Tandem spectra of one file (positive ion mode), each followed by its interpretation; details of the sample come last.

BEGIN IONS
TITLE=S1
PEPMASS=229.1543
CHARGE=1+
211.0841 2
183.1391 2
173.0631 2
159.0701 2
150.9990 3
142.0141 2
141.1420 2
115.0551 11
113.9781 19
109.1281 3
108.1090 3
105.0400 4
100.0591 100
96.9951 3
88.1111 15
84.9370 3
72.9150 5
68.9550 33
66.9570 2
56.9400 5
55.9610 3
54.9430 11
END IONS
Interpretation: Best ion formula, uncertain: C11H21N2O3+. This scan alone may not settle the call. Much of the strong signal is not assigned to this ion. RT 2264 s.

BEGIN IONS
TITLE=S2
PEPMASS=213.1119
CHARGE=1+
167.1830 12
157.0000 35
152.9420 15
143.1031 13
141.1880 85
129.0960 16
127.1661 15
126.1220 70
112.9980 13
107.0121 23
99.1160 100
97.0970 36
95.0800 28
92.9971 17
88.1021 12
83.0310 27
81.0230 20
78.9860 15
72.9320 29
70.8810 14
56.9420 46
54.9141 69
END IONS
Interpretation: Best ion formula, uncertain: C11H17O4+. Much of the strong signal is not assigned to this ion. RT 2264 s.

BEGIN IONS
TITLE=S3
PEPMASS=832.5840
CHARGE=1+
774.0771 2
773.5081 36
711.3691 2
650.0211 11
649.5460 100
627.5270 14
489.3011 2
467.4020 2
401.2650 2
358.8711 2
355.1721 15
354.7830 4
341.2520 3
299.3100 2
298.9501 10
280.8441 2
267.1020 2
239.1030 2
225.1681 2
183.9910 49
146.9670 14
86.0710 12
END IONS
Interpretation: Precursor loses C3H9N to 773.5081. Likely formula C46H84NO8P ([M+Na]+, ion C46H84NNaO8P+). Likely class: Glycerophospholipids. This scan alone may not settle the call. Estimated probability 0.90. RT 2264 s.

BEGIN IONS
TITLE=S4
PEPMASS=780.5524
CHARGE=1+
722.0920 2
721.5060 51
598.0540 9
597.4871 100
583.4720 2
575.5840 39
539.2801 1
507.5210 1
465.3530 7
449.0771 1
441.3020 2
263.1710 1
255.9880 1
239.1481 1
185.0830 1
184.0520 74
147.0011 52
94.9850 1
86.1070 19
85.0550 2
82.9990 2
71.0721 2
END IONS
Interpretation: Likely formula C42H80NO8P ([M+Na]+, ion C42H80NNaO8P+). Likely class: Glycerophospholipids. This scan alone may not settle the call. Estimated probability 0.91. RT 2265 s.

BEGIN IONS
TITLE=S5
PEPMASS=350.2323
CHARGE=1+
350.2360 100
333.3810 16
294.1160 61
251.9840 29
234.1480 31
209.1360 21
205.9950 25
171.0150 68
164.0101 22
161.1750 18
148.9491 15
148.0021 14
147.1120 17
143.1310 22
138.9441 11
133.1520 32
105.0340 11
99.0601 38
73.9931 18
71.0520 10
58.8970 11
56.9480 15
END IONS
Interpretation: Not annotated. RT 2265 s.

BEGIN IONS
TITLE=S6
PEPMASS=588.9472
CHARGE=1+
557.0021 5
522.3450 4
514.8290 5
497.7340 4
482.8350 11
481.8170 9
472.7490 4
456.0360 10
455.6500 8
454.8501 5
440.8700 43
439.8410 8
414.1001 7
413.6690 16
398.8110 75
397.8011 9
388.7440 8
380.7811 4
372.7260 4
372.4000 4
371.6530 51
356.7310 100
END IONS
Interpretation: Likely inorganic or metal-containing ion. Estimated probability 0.65. RT 2266 s.

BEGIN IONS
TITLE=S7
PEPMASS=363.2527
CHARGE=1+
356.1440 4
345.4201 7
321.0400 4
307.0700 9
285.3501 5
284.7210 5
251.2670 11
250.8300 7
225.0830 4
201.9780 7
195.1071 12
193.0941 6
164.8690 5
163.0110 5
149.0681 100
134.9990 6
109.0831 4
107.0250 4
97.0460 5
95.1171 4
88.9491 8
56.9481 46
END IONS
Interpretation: Best ion formula, uncertain: C22H35O4+. Much of the strong signal is not assigned to this ion. RT 2266 s.

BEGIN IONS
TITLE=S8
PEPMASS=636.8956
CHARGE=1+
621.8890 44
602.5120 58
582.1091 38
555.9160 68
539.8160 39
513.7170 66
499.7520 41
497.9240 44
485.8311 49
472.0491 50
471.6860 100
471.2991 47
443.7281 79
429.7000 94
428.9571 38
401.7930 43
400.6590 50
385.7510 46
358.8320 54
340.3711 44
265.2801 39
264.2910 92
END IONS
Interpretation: Likely inorganic or metal-containing ion. Estimated probability 0.65. RT 2266 s.

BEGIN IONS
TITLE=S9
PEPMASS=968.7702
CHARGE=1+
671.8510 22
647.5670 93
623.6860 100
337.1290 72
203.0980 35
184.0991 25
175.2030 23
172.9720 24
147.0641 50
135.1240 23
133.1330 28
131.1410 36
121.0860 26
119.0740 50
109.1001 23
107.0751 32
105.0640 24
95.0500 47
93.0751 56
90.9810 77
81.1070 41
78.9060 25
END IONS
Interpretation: Main product ions: 147.0641 C6H11O4+, 121.0860 C5H13O3+. Best ion formula, uncertain: C63H102NO6+. Much of the strong signal is not assigned to this ion. RT 2267 s.

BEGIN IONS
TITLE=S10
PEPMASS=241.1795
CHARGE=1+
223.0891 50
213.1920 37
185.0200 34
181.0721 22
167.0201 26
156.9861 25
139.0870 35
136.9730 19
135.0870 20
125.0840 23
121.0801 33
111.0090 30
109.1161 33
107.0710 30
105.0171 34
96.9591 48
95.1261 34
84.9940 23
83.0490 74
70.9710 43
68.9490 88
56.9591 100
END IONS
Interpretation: Not annotated. RT 2267 s.

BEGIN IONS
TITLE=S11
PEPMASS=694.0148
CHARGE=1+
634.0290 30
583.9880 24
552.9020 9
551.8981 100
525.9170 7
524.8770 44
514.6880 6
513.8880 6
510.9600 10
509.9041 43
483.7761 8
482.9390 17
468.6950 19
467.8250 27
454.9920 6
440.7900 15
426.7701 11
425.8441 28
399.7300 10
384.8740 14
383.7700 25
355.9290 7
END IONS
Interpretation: Likely inorganic or metal-containing ion. Estimated probability 0.65. RT 2267 s.

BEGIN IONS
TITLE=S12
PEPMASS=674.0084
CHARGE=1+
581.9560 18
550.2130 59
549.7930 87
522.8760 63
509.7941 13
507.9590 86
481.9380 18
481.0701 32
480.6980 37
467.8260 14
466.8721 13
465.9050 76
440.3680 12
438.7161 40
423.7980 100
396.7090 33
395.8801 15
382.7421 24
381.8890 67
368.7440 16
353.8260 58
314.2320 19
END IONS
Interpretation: Likely inorganic or metal-containing ion. Estimated probability 0.65. RT 2268 s.

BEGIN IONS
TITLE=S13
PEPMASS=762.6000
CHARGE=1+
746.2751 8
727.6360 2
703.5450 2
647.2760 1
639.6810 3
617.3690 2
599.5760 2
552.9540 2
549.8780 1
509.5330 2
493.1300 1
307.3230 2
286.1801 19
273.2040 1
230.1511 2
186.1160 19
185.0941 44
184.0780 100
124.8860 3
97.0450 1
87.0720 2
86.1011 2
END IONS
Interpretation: Best ion formula, uncertain: C42H85NO8P+. Much of the strong signal is not assigned to this ion. RT 2269 s.

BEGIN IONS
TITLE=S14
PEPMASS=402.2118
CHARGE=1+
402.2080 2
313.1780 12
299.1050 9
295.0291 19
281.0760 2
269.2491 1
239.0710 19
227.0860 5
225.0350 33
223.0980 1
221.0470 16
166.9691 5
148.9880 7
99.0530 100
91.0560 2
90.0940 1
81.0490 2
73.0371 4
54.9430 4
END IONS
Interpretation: Likely siloxane background ion. This scan alone may not settle the call. Estimated probability 0.93. RT 2269 s.

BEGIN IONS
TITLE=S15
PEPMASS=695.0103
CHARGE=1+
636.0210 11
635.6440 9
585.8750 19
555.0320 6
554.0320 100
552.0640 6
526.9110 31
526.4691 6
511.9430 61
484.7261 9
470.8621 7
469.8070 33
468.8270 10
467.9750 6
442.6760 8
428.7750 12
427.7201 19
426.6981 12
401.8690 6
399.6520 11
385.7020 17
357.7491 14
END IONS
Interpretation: Likely inorganic or metal-containing ion. Estimated probability 0.65. RT 2270 s.

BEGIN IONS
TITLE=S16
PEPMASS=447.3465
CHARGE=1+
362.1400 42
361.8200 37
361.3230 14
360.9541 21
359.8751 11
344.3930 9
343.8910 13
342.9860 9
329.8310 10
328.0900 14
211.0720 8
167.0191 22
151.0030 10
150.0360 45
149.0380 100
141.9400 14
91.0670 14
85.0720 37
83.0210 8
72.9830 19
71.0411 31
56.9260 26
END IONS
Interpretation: Best ion formula, uncertain: C28H47O4+. Much of the strong signal is not assigned to this ion. RT 2270 s.

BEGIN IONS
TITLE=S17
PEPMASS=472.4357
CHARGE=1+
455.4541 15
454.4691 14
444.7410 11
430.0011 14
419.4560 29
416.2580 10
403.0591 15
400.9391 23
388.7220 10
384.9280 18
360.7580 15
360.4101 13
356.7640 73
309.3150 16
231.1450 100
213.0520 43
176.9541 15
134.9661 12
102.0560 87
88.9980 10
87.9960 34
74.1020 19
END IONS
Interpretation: Best ion formula, uncertain: C28H58NO4+. RT 2270 s.

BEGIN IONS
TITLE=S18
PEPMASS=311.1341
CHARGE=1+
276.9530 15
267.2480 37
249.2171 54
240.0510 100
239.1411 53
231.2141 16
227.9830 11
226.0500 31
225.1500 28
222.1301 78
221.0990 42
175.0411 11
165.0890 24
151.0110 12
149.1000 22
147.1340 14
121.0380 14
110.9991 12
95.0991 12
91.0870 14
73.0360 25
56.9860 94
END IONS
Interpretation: Likely siloxane background ion. This scan alone may not settle the call. Estimated probability 0.93. RT 2270 s.

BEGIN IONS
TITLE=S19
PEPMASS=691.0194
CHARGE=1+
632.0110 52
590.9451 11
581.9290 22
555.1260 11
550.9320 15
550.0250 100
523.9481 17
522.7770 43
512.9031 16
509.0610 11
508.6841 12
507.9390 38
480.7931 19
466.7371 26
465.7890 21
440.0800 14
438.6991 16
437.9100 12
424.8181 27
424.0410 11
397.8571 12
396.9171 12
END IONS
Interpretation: Likely inorganic or metal-containing ion. Estimated probability 0.65. RT 2270 s.

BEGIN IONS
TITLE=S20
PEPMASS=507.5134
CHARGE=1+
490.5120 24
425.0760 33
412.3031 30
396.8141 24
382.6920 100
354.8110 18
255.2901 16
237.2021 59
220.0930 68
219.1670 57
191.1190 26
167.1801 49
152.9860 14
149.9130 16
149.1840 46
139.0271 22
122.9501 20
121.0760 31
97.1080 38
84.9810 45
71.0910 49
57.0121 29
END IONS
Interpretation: Not annotated. RT 2272 s.

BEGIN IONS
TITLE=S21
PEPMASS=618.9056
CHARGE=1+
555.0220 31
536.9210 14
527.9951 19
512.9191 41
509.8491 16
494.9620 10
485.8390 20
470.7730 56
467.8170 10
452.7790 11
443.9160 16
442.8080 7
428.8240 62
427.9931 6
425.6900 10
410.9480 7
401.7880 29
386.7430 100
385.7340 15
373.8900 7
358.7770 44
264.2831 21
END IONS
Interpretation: Likely inorganic or metal-containing ion. Estimated probability 0.65. RT 2272 s.

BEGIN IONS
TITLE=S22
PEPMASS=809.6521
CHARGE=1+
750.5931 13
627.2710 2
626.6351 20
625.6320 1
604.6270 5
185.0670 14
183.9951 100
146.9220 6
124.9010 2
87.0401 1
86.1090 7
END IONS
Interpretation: Likely the lipid SM 42:4;O2 (C47H89N2O6P, [M+H]+). This scan alone may not settle the call. Estimated probability 0.73. RT 2272 s.

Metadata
Source: Homo sapiens
Mass spectrometer: Orbitrap Eclipse
Run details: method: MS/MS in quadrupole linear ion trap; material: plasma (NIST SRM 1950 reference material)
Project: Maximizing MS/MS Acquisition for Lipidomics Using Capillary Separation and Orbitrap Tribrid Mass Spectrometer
Keywords: lipidomics, nanoLC, tribrid instrument
